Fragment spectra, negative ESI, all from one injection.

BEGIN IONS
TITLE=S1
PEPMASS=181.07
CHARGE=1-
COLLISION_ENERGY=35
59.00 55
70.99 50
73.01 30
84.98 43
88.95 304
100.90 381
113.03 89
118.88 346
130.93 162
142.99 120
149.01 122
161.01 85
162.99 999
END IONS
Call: Composition C6H13O6-; not identified further. A better scan would help confirm this. Retention 82.2 min.

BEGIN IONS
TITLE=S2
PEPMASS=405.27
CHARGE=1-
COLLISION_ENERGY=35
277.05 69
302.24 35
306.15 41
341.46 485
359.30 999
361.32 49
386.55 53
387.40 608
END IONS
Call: Best ion formula, uncertain: C21H41O5S-. The call may need more than this one scan. Retention 81.3 min.

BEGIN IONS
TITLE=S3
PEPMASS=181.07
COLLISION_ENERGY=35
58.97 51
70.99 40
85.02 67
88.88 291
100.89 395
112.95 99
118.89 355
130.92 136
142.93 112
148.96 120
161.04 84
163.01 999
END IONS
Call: Best ion formula, uncertain: C6H13O6-. A better scan would help confirm this. Retention 80.5 min.

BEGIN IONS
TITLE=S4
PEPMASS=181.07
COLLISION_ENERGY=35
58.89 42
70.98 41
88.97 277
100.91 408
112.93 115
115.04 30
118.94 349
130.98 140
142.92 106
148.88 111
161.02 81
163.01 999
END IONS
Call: Best ion formula, uncertain: C6H13O6-. A better scan would help confirm this. Retention 81.6 min.

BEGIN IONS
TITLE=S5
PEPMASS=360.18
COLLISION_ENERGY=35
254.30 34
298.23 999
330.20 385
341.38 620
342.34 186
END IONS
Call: Best ion formula, uncertain: C20H26NO5-. A better scan would help confirm this. Retention 82.3 min.

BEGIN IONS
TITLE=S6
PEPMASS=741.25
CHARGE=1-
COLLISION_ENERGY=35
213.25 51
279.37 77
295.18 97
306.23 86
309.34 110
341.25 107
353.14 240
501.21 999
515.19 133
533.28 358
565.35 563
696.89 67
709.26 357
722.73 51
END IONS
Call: Best ion formula, uncertain: C38H41N6O6S2-. A better scan would help confirm this. Retention 81.2 min.

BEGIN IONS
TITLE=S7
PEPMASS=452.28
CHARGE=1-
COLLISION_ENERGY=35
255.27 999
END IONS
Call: Best ion formula, uncertain: C21H43NO7P-. A better scan would help confirm this. Retention 82.4 min.

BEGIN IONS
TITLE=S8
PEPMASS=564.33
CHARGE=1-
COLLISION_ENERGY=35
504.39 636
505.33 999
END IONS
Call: C27H51NO9P-; most likely C26H50NO7P as [M+HCOO]-. No structure assigned. Class: Glycerophospholipids. A better scan would help confirm this. (p = 0.76). Retention 82.6 min.

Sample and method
Listed for the study as a whole: Petroselinum crispum, blank sample
Instrument: LTQ-FT (Thermo Fisher Scientific)
Run details: cultivar: Paramount; organism: Petroselinum crispum; treatment: cultivation shelf grown; tissue: root
Title: LC-MS analysis of parsley
